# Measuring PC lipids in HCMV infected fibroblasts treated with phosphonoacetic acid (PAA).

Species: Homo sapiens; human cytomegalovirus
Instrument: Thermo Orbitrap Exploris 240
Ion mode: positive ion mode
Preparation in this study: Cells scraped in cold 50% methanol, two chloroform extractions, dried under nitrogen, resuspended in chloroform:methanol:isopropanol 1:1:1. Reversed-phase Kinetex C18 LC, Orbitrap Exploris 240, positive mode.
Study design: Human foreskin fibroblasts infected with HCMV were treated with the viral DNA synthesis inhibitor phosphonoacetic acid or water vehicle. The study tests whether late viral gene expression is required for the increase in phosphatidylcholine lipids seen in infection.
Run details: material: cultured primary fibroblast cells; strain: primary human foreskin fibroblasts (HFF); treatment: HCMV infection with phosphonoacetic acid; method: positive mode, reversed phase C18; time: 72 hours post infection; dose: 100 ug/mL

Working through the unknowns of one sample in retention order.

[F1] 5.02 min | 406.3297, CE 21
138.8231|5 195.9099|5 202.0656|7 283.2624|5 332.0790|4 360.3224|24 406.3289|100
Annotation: Composition C23H45NNaO3+; not identified further. Another ion of the same compound would help confirm this.

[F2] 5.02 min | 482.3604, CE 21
86.0965|3(C5H12N+) 89.0598|3 104.1069|51(C5H14NO+) 133.0860|5 184.0735|4(C5H15NO4P+) 283.1747|6 341.3058|3(C21H41O3+) 465.3767|2 482.3607|100(C24H53NO6P+ (precursor))
Annotation: Tentatively the lipid LPC O-16:0 (C24H52NO6P, [M+H]+).

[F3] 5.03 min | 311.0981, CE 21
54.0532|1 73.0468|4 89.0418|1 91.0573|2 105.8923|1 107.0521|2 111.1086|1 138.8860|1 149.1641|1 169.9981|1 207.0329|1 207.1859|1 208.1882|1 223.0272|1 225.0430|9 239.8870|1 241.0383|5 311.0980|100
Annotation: Likely siloxane background ion.

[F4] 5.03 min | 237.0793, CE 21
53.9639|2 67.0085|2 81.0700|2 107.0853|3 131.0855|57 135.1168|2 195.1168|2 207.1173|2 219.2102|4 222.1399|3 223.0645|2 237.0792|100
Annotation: Tentative formulas, best first: C12H14ClN2O+, score 0.12. The spectrum may be mixed.

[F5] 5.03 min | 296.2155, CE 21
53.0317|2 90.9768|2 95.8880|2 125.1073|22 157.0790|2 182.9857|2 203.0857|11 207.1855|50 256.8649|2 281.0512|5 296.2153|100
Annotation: Tentative formulas, best first: C16H30N3S+, score 0.52. The first would be C16H29N3S as [M+H]+. Under C16H30N3S+: assigned ions: 207.1855 C13H23N2+, 125.1073 C7H13N2+.

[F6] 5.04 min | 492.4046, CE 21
85.1012|6(C6H13+) 102.1277|100(C6H16N+) 203.0853|5 492.4048|10(C30H54NO4+ (precursor))
Annotation: Tentatively CCCCCCNC(=O)CCC(C)C1CCC2C3C(O)CC4CC(O)CCC4(C)C3CC(O)C12C or a related isomer (C30H53NO4, [M+H]+).
Structure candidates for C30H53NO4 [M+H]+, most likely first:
CCCCCCNC(=O)CCC(C)C1CCC2C3C(O)CC4CC(O)CCC4(C)C3CC(O)C12C, p=24%
CCCCCCNC(=O)CCC(C)C1CCC2C3C(O)C(O)C4CC(O)CCC4(C)C3CCC12C (in silico), p=4%
something else, p=72%

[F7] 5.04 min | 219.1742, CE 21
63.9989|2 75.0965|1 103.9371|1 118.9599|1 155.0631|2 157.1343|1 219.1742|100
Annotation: Tentative composition C15H23O+. This scan alone may not settle the call.

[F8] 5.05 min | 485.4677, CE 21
102.1277|100(C6H16N+) 113.9902|15 168.8237|14 203.8198|14 333.0888|13 337.1839|15 485.4677|24(C29H61N2O3+ (precursor))
Annotation: Tentative composition C29H61N2O3+. This scan alone may not settle the call.

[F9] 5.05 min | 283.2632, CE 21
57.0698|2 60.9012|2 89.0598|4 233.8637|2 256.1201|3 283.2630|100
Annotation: Tentative composition C18H35O2+.

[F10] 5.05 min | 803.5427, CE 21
104.9506|6 146.0838|8 257.7432|6 308.2257|6 413.2659|100(C24H38NaO4+) 604.9451|7 707.3327|6 803.5446|11(C48H76NaO8+ (precursor))
Annotation: Tentative composition C48H76NaO8+.

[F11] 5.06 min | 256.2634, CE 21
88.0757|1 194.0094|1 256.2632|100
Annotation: Composition C16H34NO+; not identified further. May be an in-source fragment.

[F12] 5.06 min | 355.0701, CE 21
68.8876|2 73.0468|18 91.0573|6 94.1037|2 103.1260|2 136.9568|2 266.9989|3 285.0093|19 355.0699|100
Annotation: Likely siloxane background ion.

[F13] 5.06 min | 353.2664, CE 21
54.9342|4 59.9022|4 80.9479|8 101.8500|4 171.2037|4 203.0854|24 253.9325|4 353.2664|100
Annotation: Composition C19H38NaO4+; not identified further. Another ion of the same compound would help confirm this.

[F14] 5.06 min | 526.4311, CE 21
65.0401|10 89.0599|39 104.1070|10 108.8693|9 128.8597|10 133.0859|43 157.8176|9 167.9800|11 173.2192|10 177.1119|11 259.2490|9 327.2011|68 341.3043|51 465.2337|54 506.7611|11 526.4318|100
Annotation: Tentative composition C27H60NO8+. This scan alone may not settle the call.

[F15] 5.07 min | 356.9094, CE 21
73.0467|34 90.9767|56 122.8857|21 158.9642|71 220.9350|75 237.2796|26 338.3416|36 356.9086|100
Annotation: Likely inorganic or metal-containing ion. The spectrum may be mixed.

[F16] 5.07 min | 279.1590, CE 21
57.0700|7(C4H9+) 71.0855|8(C5H11+) 149.0233|100(C8H5O3+) 167.0339|35(C8H7O4+) 279.1588|7(C16H23O4+ (precursor))
Annotation: [M+H]+ of C16H22O4; best candidate, uncertain: MEHP, CCCCC(CC)COC(=O)c1ccccc1C(=O)O.
Structure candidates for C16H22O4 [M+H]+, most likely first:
MEHP, CCCCC(CC)COC(=O)c1ccccc1C(=O)O, p=67%
Octyl hydrogen phthalate, CCCCCCCCOC(=O)c1ccccc1C(=O)O, p=4%
something else, p=29%

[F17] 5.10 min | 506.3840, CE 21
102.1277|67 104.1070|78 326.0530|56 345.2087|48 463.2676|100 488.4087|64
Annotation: Tentative composition C30H52NO5+. This scan alone may not settle the call.

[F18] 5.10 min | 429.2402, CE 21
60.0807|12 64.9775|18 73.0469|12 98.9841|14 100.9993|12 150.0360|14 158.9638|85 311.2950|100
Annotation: Likely siloxane background ion. This scan alone may not settle the call.

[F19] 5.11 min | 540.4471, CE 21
89.0598|39 133.0859|36 177.1121|21 218.8309|13 257.2665|11 284.2957|16(C18H38NO+) 285.2993|14 327.2016|38(C14H31O8+) 378.9999|10 403.1148|10 480.1701|12 524.8511|11 540.4474|100(C28H62NO8+ (precursor))
Annotation: Tentative composition C28H62NO8+.

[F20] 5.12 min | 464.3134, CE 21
74.0964|100(C4H12N+) 203.0857|6 464.3130|14(C23H47NO6P+ (precursor))
Annotation: Tentative composition C23H47NO6P+. Another ion of the same compound would help confirm this. The spectrum may be mixed.

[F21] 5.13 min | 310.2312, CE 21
125.1072|20(C7H13N2+) 132.0535|4 137.1323|4(C10H17+) 207.1858|49(C13H23N2+) 226.2441|4 228.2323|6 310.2314|100(C17H32N3S+ (precursor))
Annotation: Tentative composition C17H32N3S+.

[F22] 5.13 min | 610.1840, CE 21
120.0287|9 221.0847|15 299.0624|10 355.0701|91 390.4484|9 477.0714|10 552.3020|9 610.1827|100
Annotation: Likely siloxane background ion. This scan alone may not settle the call.

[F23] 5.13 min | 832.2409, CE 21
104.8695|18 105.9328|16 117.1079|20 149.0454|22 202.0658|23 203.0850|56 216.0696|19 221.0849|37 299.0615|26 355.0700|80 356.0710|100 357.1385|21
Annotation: Likely siloxane background ion. This scan alone may not settle the call.

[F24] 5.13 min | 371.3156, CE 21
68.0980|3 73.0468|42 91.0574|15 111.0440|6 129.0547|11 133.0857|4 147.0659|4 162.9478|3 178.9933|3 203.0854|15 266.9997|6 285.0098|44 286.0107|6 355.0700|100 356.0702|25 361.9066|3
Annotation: Likely siloxane background ion. The spectrum may be mixed.

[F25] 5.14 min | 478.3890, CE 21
71.0855|5(C5H11+) 88.1120|100(C5H14N+) 478.3880|7(C29H52NO4+ (precursor))
Annotation: Tentative composition C29H52NO4+. Class: Steroids and steroid derivatives.
